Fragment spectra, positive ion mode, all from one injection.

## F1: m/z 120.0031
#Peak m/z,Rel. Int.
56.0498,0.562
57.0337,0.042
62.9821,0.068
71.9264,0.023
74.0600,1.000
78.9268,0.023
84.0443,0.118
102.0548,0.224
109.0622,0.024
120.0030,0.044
Formula: undetermined. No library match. Elutes at 10.0 min. Energy setting: 40.

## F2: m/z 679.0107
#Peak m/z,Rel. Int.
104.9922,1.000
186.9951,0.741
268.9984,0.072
Reads as salt cluster ion (C16H24O16Na9+). Elutes at 10.8 min. Energy setting: 40.

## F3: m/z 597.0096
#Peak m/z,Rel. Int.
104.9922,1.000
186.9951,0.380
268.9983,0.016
Reads as salt cluster ion (C14H21O14Na8+). Elutes at 10.9 min. Energy setting: 40.

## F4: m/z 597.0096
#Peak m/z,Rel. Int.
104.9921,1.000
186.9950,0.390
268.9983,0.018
Reads as salt cluster ion (C14H21O14Na8+). Elutes at 10.2 min. Energy setting: 40.

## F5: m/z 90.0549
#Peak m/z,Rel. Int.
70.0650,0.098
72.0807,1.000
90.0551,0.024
Ion formula C3H8NO2+; adduct and structure open. Some main peaks are unassigned, so the spectrum may be mixed. Elutes at 10.9 min. Energy setting: 40.

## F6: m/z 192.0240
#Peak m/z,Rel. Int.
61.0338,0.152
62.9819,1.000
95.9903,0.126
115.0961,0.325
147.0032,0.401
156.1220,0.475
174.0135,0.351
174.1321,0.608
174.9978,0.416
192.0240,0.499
Mass differences fit NH3 to 174.9978, H2O to 174.0135, CH3NO to 147.0032, C5H7NO3 to 62.9819. Formula: undetermined. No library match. Elutes at 10.3 min. Energy setting: 40.

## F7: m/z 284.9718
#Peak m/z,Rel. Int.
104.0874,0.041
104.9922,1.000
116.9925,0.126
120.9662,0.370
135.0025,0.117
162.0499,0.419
Reads as salt cluster ion (C4H9O8PNa3+). Elutes at 9.2 min. Energy setting: 40.

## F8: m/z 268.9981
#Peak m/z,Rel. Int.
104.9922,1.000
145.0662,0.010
Reads as salt cluster ion (C6H9O6Na4+). This scan alone may not settle the call. Elutes at 9.8 min. Energy setting: 40.

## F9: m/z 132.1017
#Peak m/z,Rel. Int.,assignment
69.0699,0.071,C5H9+ loss of CH5NO2
86.0963,1.000,C5H12N+ loss of CH2O2
114.0647,0.018,
Likely formula C6H13NO2 ([M+H]+, ion C6H14NO2+). Elutes at 11.1 min. Energy setting: 40.
Possible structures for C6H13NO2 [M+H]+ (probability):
  Isoleucine, CCC(C)C(N)C(=O)O, p=0.23
  Leucine, CC(C)CC(N)C(=O)O, p=0.12
  Norleucine, CCCCC(N)C(=O)O, p=0.04
  other, p=0.61

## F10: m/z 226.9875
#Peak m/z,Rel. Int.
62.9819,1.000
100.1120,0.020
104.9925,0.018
Reads as salt cluster ion (C4H7O5Na4+). Elutes at 11.0 min. Energy setting: 40.

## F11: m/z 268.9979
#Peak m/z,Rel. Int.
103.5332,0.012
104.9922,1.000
Reads as salt cluster ion (C6H9O6Na4+). This scan alone may not settle the call. Elutes at 10.8 min. Energy setting: 40.

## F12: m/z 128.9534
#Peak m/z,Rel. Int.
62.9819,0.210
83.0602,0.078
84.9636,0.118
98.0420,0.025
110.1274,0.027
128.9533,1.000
Reads as inorganic or metal-containing ion. Elutes at 9.6 min. Energy setting: 40.

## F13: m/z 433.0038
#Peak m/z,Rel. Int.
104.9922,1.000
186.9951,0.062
Reads as salt cluster ion (C10H15O10Na6+). Elutes at 9.8 min. Energy setting: 40.

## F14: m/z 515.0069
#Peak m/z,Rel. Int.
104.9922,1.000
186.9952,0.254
Reads as salt cluster ion (C12H18O12Na7+). Elutes at 9.8 min. Energy setting: 40.

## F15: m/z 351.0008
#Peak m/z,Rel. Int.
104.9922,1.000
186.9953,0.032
Reads as salt cluster ion (C8H12O8Na5+). Elutes at 9.8 min. Energy setting: 40.

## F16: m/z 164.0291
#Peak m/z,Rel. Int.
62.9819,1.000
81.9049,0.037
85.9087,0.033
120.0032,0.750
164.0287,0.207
Reads as inorganic or metal-containing ion. Elutes at 9.9 min. Energy setting: 40.

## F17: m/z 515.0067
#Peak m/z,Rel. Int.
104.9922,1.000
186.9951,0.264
Reads as salt cluster ion (C12H18O12Na7+). Elutes at 10.7 min. Energy setting: 40.

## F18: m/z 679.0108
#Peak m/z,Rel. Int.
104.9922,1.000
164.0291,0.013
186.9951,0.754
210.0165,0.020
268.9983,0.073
Reads as salt cluster ion (C16H24O16Na9+). Elutes at 10.2 min. Energy setting: 40.

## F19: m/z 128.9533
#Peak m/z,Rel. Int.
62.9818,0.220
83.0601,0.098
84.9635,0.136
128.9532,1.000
Reads as inorganic or metal-containing ion. Elutes at 11.1 min. Energy setting: 40.

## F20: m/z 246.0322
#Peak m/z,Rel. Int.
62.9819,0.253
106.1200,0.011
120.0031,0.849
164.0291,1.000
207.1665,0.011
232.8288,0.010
Candidate ion formulas, none certain: C11H8N3O2S+ 0.09. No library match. Elutes at 10.0 min. Energy setting: 40.

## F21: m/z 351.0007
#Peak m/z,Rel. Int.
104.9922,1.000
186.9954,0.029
Reads as salt cluster ion (C8H12O8Na5+). Elutes at 10.5 min. Energy setting: 40.

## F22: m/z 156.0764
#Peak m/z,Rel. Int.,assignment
83.0602,0.042,C4H7N2+ loss of C2H3NO2
93.0446,0.027,
95.0602,0.064,C5H7N2+ loss of CH3NO2
110.0711,1.000,C5H8N3+ loss of CH2O2
156.0765,0.095,C6H10N3O2+ (precursor)
[M+H]+ of C6H9N3O2; best candidate, uncertain: histidine, NC(Cc1c[nH]cn1)C(=O)O. Elutes at 10.8 min. Energy setting: 40.
Possible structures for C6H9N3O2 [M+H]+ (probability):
  histidine, NC(Cc1c[nH]cn1)C(=O)O, p=0.55
  other, p=0.45

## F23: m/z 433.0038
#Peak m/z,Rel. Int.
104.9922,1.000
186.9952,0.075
Reads as salt cluster ion (C10H15O10Na6+). Elutes at 10.6 min. Energy setting: 40.

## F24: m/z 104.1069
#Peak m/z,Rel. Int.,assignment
58.0653,0.036,C3H8N+ loss of C2H6O
60.0810,0.150,C3H10N+ loss of C2H4O
104.1068,1.000,C5H14NO+ (precursor)
Ion formula C5H14NO+; adduct and structure open. Possibly formed in the source. Elutes at 10.9 min. Energy setting: 40.

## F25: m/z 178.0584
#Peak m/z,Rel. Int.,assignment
62.9819,0.209,
94.0001,0.159,
133.0371,0.660,C5H6N2NaO+ loss of CH3NO
178.0585,1.000,C6H9N3NaO2+ (precursor)
Likely formula C6H9N3O2 ([M+Na]+, ion C6H9N3NaO2+). Elutes at 10.8 min. Energy setting: 40.
Possible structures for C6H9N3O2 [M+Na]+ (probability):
  histidine, NC(Cc1c[nH]cn1)C(=O)O, p=0.34
  other, p=0.66

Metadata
Source: Mus musculus
Mass spectrometer: Thermo Q Exactive Orbitrap
This injection: genotype: wild type; treatment: none (no isotopic labeling); extract: 80% methanol; strain: Rx-GFP knock-in EB5 embryonic stem cell line; material: embryonic stem cell derived eye organoids; chromatography: HILIC; XBridge BEH Amide (100 x 3.0mm, 3.5um)
Study: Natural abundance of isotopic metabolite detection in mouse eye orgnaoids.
